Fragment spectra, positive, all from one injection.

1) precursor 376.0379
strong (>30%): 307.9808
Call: Ion formula probably C15H17Cl3N3O2+. A better scan would help confirm this. Elutes at 2269 s. Energy setting: 35.

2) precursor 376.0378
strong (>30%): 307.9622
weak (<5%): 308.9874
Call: The ion is C15H17Cl3N3O2+. A better scan would help confirm this. Some main peaks are unassigned, so the spectrum may be mixed. Elutes at 2273 s. Energy setting: 35.

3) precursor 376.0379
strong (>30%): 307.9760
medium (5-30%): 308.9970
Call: [M+H]+ of C15H16Cl3N3O2; best candidate, uncertain: Prochloraz, CCCN(CCOc1c(Cl)cc(Cl)cc1Cl)C(=O)n1ccnc1. Likely class: Phenol ethers. A better scan would help confirm this. (p = 0.68). Elutes at 2274 s. Energy setting: 35.
Candidates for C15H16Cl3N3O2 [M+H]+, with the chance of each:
- Prochloraz, CCCN(CCOc1c(Cl)cc(Cl)cc1Cl)C(=O)n1ccnc1: 68%
- none of these: 32%
Peak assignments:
- 308.9970 C11H12Cl3N2O2+
- 307.9760 C10H9Cl3N3O2+

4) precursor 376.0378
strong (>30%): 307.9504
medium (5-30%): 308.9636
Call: The ion is C15H17Cl3N3O2+. A better scan would help confirm this. Some main peaks are unassigned, so the spectrum may be mixed. Elutes at 2276 s. Energy setting: 35.

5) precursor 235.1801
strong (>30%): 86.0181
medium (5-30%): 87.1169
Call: Ion formula probably C14H23N2O+. Some main peaks are unassigned, so the spectrum may be mixed. Elutes at 2277 s. Energy setting: 35.

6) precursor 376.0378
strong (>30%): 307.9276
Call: The ion is C15H17Cl3N3O2+. A better scan would help confirm this. Some main peaks are unassigned, so the spectrum may be mixed. Elutes at 2278 s. Energy setting: 35.

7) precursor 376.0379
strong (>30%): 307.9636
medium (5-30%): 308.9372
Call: The ion is C15H17Cl3N3O2+. A better scan would help confirm this. Some main peaks are unassigned, so the spectrum may be mixed. Elutes at 2279 s. Energy setting: 35.

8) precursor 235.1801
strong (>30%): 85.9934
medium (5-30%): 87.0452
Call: Ion formula probably C14H23N2O+. Some main peaks are unassigned, so the spectrum may be mixed. Elutes at 2281 s. Energy setting: 35.

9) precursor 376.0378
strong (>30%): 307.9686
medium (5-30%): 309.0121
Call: [M+H]+ of C15H16Cl3N3O2; best candidate, uncertain: Prochloraz, CCCN(CCOc1c(Cl)cc(Cl)cc1Cl)C(=O)n1ccnc1. Likely class: Phenol ethers. A better scan would help confirm this. (p = 0.69). Elutes at 2281 s. Energy setting: 35.
Candidates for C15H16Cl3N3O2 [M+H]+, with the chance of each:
- Prochloraz, CCCN(CCOc1c(Cl)cc(Cl)cc1Cl)C(=O)n1ccnc1: 69%
- none of these: 31%

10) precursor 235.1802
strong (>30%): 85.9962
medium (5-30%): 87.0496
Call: Ion formula probably C14H23N2O+. Some main peaks are unassigned, so the spectrum may be mixed. Elutes at 2282 s. Energy setting: 35.

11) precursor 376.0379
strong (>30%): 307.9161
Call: The ion is C15H17Cl3N3O2+. A better scan would help confirm this. Some main peaks are unassigned, so the spectrum may be mixed. Elutes at 2283 s. Energy setting: 35.

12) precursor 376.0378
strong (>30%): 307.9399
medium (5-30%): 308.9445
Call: The ion is C15H17Cl3N3O2+. A better scan would help confirm this. Some main peaks are unassigned, so the spectrum may be mixed. Elutes at 2284 s. Energy setting: 35.

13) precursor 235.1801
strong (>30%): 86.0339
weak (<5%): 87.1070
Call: Ion formula probably C14H23N2O+. Some main peaks are unassigned, so the spectrum may be mixed. Elutes at 2286 s. Energy setting: 35.

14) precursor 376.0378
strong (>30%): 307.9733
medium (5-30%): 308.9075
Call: [M+H]+ of C15H16Cl3N3O2; a weak lead is Prochloraz, CCCN(CCOc1c(Cl)cc(Cl)cc1Cl)C(=O)n1ccnc1 or something close to it. (p = 0.66). Elutes at 2286 s. Energy setting: 35.
Candidates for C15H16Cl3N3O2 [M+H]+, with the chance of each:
- Prochloraz, CCCN(CCOc1c(Cl)cc(Cl)cc1Cl)C(=O)n1ccnc1: 47%
- none of these: 53%
Peak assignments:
- 307.9733 C10H9Cl3N3O2+

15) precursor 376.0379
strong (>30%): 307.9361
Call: Ion formula probably C15H17Cl3N3O2+. A better scan would help confirm this. Some main peaks are unassigned, so the spectrum may be mixed. Elutes at 2287 s. Energy setting: 35.

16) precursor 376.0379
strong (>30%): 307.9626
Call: Ion formula probably C15H17Cl3N3O2+. A better scan would help confirm this. Some main peaks are unassigned, so the spectrum may be mixed. Elutes at 2289 s. Energy setting: 35.

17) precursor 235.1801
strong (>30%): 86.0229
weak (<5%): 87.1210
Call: Ion formula probably C14H23N2O+. Some main peaks are unassigned, so the spectrum may be mixed. Elutes at 2291 s. Energy setting: 35.

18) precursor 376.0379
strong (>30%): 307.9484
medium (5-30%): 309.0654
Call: Ion formula probably C15H17Cl3N3O2+. A better scan would help confirm this. Some main peaks are unassigned, so the spectrum may be mixed. Elutes at 2291 s. Energy setting: 35.

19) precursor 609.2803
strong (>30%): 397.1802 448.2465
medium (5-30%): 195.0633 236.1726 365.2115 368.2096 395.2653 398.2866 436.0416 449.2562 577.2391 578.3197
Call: [M+H]+ of C33H40N2O9; best candidate, uncertain: Reserpine, COC(=O)C1C2CC3c4[nH]c5cc(OC)ccc5c4CCN3CC2CC(OC(=O)c2cc(OC)c(OC)c(OC)c2)C1OC. A better scan would help confirm this. (p = 0.52). Elutes at 2291 s. Energy setting: 35.
Candidates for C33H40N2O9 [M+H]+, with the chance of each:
- Reserpine, COC(=O)C1C2CC3c4[nH]c5cc(OC)ccc5c4CCN3CC2CC(OC(=O)c2cc(OC)c(OC)c(OC)c2)C1OC: 52%
- Methoserpidine, COC(=O)C1C2CC3c4[nH]c5ccc(OC)cc5c4CCN3CC2CC(OC(=O)c2cc(OC)c(OC)c(OC)c2)C1OC: 13%
- none of these: 35%
Peak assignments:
- 448.2465 C28H34NO4+
- 398.2866 C29H36N+
- 397.1802 C27H25O3+
- 365.2115 C24H29O3+
- 195.0633 C10H11O4+

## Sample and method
Species named by the depositors: Cucurbita maxima
Instrument: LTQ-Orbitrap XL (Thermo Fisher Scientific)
Sample metadata: tissue: fruit; organism: Cucurbita maxima; treatment: raw; isolate: KDRI2022_SE67_CM0001
Project: LC-MS analysis of boiled squash
